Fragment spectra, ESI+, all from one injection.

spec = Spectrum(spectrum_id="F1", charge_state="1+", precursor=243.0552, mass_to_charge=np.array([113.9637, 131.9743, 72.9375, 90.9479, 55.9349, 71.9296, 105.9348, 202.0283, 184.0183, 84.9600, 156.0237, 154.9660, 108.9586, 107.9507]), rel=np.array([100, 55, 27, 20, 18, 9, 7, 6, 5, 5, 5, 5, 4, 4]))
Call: Reads as iron adduct ion (FeC9H17NO3+). Elutes at 260 s.

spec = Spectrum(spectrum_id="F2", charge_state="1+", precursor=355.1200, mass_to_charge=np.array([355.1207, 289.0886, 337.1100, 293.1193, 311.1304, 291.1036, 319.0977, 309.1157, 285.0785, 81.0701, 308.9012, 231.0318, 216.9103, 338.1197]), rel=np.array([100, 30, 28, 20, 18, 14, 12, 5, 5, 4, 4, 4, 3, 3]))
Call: Mass differences fit H2O to 337.1100, CO2 to 311.1304, CH2O2 to 309.1157, CH2O2 + H2O to 291.1036. Fragments with one fitting formula: 81.0701 C6H9+. Formula candidates: C17H23O6S+ (73% of fragment height). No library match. Elutes at 276 s.

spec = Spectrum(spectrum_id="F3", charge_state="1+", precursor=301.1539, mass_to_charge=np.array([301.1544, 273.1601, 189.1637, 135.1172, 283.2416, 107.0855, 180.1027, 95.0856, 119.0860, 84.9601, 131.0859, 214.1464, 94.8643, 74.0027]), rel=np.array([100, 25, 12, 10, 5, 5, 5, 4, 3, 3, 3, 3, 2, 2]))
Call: Mass differences fit CO to 273.1601. Formula candidates: C17H21N2O3+ (78% of fragment height). If right, neutral C17H20N2O3, [M+H]+. Assuming C17H21N2O3+: assigned ions: 273.1601 C16H21N2O2+, 189.1637 C14H21+, 180.1027 C10H14NO2+, 135.1172 C10H15+, 131.0859 C10H11+, 119.0860 C9H11+, 107.0855 C8H11+, 95.0856 C7H11+. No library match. Elutes at 280 s.

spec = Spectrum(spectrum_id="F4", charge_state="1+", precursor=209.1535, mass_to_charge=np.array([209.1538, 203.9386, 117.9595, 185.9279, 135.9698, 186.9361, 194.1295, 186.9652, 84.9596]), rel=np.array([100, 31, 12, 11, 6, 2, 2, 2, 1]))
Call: Reads as inorganic or metal-containing ion. Elutes at 341 s.

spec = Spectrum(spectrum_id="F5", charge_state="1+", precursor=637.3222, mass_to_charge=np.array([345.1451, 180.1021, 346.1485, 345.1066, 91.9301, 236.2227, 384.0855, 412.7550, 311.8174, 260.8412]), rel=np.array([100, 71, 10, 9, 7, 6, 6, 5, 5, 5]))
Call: Tentative composition C34H45N4O8+. Elutes at 260 s.
Peak assignments: 180.1021: C10H14NO2+; 345.1066: C17H17N2O6+; 345.1451: C18H21N2O5+

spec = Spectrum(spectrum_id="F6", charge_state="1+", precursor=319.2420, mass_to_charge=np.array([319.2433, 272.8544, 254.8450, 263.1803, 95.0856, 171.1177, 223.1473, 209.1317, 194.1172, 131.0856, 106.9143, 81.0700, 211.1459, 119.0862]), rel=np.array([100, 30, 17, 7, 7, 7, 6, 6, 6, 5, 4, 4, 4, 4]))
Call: Tentative composition C24H31+. A better scan would help confirm this. Elutes at 326 s.

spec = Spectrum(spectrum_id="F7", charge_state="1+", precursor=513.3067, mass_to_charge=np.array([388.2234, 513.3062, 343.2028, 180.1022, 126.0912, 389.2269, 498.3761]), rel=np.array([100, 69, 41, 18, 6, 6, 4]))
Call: Ion C28H41N4O5+, likely [M+H]+ of C28H40N4O5; structure open. Elutes at 275 s.
Peak assignments: 126.0912: C7H12NO+; 180.1022: C10H14NO2+; 343.2028: C20H27N2O3+ (loss of C8H14N2O2); 388.2234: C21H30N3O4+ (loss of C7H11NO); 513.3062: C28H41N4O5+ precursor

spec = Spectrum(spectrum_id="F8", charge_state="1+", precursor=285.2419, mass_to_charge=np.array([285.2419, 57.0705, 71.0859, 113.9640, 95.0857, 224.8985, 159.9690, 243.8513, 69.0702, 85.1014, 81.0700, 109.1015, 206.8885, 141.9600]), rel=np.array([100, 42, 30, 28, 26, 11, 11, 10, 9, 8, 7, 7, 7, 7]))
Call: Ion formula C17H33O3+; adduct and structure open. A better scan would help confirm this. Elutes at 336 s.
Peak assignments: 57.0705: C4H9+; 69.0702: C5H9+; 71.0859: C5H11+; 81.0700: C6H9+; 85.1014: C6H13+; 95.0857: C7H11+ (loss of C10H22O3); 109.1015: C8H13+ (loss of C9H20O3); 285.2419: C17H33O3+ precursor

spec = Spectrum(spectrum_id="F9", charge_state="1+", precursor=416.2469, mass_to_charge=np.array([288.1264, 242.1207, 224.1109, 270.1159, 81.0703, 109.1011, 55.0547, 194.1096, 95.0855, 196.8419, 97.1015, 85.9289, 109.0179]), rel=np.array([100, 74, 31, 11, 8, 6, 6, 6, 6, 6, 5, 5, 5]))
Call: Tentative composition C21H38NO5S+. The call may need more than this one scan. Elutes at 275 s.
Peak assignments: 55.0547: C4H7+; 81.0703: C6H9+; 95.0855: C7H11+; 97.1015: C7H13+; 109.1011: C8H13+; 224.1109: C12H18NOS+ (loss of C9H20O4); 242.1207: C12H20NO2S+ (loss of C9H18O3); 270.1159: C13H20NO3S+ (loss of C8H18O2); 288.1264: C13H22NO4S+ (loss of C8H16O)

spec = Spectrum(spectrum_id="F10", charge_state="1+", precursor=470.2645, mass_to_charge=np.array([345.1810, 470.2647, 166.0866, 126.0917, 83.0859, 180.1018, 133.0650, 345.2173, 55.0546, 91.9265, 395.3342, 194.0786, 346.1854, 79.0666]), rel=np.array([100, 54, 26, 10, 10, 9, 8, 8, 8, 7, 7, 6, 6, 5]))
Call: Fragments with one fitting formula: 126.0917 C7H12NO+, 83.0859 C6H11+, 55.0546 C4H7+. No confident formula. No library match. Elutes at 306 s.

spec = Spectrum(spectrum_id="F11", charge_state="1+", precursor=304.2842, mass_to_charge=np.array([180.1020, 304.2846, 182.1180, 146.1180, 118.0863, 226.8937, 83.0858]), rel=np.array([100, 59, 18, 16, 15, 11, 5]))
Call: Ion formula C17H38NO3+; adduct and structure open. A better scan would help confirm this. Some main peaks are unassigned, so the spectrum may be mixed. Elutes at 283 s.

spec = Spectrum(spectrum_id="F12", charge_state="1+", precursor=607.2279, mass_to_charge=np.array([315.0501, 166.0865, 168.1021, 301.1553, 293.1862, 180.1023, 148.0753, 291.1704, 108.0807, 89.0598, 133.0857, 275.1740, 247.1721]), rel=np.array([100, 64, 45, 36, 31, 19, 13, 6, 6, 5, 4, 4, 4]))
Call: Fragments with one fitting formula: 108.0807 C7H10N+, 89.0598 C4H9O2+. Formula candidates: C32H35N2O10+ (91% of fragment height). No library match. Elutes at 264 s.

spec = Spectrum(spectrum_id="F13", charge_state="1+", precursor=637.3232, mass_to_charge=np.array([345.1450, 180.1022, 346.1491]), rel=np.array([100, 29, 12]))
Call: Tentative composition C34H45N4O8+. Elutes at 301 s.
Peak assignments: 180.1022: C10H14NO2+; 345.1450: C18H21N2O5+

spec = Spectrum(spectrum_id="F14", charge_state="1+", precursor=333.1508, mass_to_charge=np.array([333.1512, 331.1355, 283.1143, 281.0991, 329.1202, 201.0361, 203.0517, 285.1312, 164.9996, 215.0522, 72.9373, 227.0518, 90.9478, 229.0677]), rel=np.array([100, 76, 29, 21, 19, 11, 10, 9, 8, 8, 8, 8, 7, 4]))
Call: Formula candidates: C19H25O3S+ (71% of fragment height). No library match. Elutes at 289 s.

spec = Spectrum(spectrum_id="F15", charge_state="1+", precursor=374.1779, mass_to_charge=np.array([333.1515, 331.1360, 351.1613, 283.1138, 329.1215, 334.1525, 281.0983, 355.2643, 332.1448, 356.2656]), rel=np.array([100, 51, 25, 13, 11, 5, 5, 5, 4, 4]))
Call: Reads as metal adduct ion. Elutes at 290 s.

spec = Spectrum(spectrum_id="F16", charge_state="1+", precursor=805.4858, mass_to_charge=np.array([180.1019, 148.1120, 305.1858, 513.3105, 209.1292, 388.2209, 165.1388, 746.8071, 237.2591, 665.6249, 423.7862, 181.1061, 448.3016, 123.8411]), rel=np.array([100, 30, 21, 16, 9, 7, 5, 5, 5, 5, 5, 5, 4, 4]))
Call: Fragments with one fitting formula: 165.1388 C10H17N2+, 148.1120 C10H14N+. No confident formula. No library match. Elutes at 276 s.

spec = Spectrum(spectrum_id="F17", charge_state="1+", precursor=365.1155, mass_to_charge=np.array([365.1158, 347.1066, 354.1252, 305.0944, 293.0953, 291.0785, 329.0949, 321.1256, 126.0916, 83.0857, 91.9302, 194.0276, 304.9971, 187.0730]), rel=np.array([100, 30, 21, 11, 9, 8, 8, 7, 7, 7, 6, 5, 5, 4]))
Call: Mass differences fit H2O to 347.1066, 2 H2O to 329.0949, CO2 to 321.1256, C2H4O2 to 305.0944. Fragments with one fitting formula: 83.0857 C6H11+. No confident formula. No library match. Elutes at 310 s.

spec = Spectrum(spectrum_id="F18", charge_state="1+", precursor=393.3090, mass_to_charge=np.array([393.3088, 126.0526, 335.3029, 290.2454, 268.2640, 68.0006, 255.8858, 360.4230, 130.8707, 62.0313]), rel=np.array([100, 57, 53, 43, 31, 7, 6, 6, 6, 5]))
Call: Likely Myristamidopropyl betaine, CCCCCCCCCCCCCC(=O)NCCC[N+](C)(C)CC(=O)[O-] or a close isomer (C21H42N2O3, [M+Na]+). Likely class: Carboxylic acids and derivatives. Elutes at 333 s.
Peak assignments: 68.0006: C2N2O+•; 126.0526: C4H9NNaO2+; 268.2640: C17H34NO+ (loss of C4H8NNaO2); 290.2454: C17H33NNaO+ (loss of C4H9NO2); 335.3029: C19H40N2NaO+ (loss of C2H2O2); 393.3088: C21H42N2NaO3+ precursor
Chance of each structure for C21H42N2O3 [M+Na]+: 0.73 Myristamidopropyl betaine, CCCCCCCCCCCCCC(=O)NCCC[N+](C)(C)CC(=O)[O-]; 0.27 other

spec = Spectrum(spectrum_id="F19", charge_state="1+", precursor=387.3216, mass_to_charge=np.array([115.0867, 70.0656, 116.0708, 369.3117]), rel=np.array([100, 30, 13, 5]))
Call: [M+H]+ of C21H42N2O4; a weak lead is 3-hydroxyhexadecanoyl ornithine, CCCCCCCCCCCCCC(O)CC(=O)NC(CCCN)C(=O)O or something close to it. Likely class: Carboxylic acids and derivatives. Elutes at 327 s.
Peak assignments: 70.0656: C4H8N+; 115.0867: C5H11N2O+; 116.0708: C5H10NO2+; 369.3117: C21H41N2O3+ (loss of H2O)
Chance of each structure for C21H42N2O4 [M+H]+: 0.56 3-hydroxyhexadecanoyl ornithine, CCCCCCCCCCCCCC(O)CC(=O)NC(CCCN)C(=O)O; 0.44 other

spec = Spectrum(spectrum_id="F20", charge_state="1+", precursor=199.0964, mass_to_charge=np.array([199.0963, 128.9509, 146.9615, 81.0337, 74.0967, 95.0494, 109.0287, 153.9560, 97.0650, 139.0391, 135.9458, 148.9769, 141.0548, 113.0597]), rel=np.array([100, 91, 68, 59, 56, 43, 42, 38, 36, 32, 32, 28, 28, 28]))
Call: Tentative composition C10H15O4+. Elutes at 314 s.

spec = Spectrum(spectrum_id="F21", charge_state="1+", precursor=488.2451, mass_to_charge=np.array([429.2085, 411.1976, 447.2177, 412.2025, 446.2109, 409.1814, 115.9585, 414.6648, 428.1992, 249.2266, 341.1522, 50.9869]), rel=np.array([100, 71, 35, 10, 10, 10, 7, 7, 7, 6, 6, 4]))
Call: Formula candidates: C30H34NO5+ (80% of fragment height). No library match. Elutes at 319 s.

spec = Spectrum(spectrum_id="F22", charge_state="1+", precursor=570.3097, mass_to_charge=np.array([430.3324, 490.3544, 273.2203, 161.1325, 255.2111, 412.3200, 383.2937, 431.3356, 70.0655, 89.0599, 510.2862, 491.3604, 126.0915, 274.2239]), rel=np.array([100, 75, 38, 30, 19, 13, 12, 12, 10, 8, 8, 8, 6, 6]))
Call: Ion C29H48NO8S+, likely [M+H]+ of C29H47NO8S; structure open. Elutes at 261 s.
Peak assignments: 70.0655: C4H8N+; 126.0915: C7H12NO+; 161.1325: C12H17+; 255.2111: C19H27+; 273.2203: C19H29O+; 383.2937: C26H39O2+ (loss of C3H9NO6S); 412.3200: C27H42NO2+ (loss of C2H6O6S); 430.3324: C27H44NO3+ (loss of C2H4O5S); 490.3544: C29H48NO5+ (loss of SO3); 510.2862: C27H44NO6S+ (loss of C2H4O2)

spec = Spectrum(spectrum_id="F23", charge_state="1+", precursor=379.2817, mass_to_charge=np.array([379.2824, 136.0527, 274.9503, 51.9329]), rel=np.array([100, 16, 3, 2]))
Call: Tentative composition C21H40NaO4+. Elutes at 321 s.

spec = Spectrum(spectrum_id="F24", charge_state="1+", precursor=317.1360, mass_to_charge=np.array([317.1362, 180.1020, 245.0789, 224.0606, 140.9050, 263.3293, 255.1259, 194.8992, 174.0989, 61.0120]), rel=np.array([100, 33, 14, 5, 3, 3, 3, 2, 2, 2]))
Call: Tentative composition C16H22NaO5+. A better scan would help confirm this. Elutes at 312 s.

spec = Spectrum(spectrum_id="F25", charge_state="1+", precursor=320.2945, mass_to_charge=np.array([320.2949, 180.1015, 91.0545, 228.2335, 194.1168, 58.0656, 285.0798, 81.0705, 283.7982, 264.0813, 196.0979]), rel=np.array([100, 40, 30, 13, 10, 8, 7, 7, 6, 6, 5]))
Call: Ion formula C21H38NO+; adduct and structure open. Elutes at 265 s.

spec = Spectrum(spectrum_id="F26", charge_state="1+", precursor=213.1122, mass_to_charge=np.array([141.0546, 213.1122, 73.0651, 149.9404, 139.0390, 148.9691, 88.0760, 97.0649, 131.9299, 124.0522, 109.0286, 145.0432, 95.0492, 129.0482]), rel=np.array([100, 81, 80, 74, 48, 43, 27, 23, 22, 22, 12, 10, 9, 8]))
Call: Ion formula C11H17O4+; adduct and structure open. A better scan would help confirm this. Elutes at 284 s.
Peak assignments: 73.0651: C4H9O+ (loss of C7H8O3); 95.0492: C6H7O+ (loss of C5H10O3); 97.0649: C6H9O+ (loss of C5H8O3); 109.0286: C6H5O2+ (loss of C5H12O2); 124.0522: C7H8O2+•; 139.0390: C7H7O3+ (loss of C4H10O); 141.0546: C7H9O3+ (loss of C4H8O); 213.1122: C11H17O4+ precursor

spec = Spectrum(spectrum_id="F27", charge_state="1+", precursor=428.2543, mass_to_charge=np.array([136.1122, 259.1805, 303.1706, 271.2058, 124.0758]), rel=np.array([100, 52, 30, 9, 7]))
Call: Fragments with one fitting formula: 136.1122 C9H14N+. Formula candidates: C24H34N3O4+ (85% of fragment height). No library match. Elutes at 274 s.

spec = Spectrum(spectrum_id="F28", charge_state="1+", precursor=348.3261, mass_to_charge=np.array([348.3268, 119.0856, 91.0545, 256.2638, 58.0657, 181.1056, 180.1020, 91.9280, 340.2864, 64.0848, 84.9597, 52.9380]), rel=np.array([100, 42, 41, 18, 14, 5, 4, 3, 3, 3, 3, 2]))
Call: Ion C23H42NO+, likely [M]+ of C23H42NO; structure open. Likely class: Benzene and substituted derivatives. Elutes at 301 s.
Peak assignments: 58.0657: C3H8N+; 91.0545: C7H7+; 119.0856: C9H11+; 256.2638: C16H34NO+ (loss of C7H8); 348.3268: C23H42NO+ precursor
Chance of each structure for C23H42NO [M]+: 0.18 C[N+](C)(CCCCCCCCCCCCCCO)Cc1ccccc1 (in silico); 0.82 other

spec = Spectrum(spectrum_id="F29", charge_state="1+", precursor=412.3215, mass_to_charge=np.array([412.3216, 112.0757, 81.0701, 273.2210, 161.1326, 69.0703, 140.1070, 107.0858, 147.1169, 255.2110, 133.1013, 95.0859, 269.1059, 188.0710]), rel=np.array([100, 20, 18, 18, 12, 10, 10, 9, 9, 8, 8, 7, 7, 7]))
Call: Tentative composition C27H42NO2+. Elutes at 265 s.
Peak assignments: 69.0703: C5H9+; 81.0701: C6H9+; 95.0859: C7H11+; 107.0858: C8H11+; 112.0757: C6H10NO+; 133.1013: C10H13+; 140.1070: C8H14NO+; 147.1169: C11H15+; 161.1326: C12H17+; 188.0710: C11H10NO2+; 255.2110: C19H27+ (loss of C8H15NO2); 273.2210: C19H29O+ (loss of C8H13NO); 412.3216: C27H42NO2+ precursor

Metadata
Organism or sample type: Homo sapiens
Mass spectrometer: Q Exactive
Material: feces
Method: C18 RP-UHPLC Q Exactive positive
Project: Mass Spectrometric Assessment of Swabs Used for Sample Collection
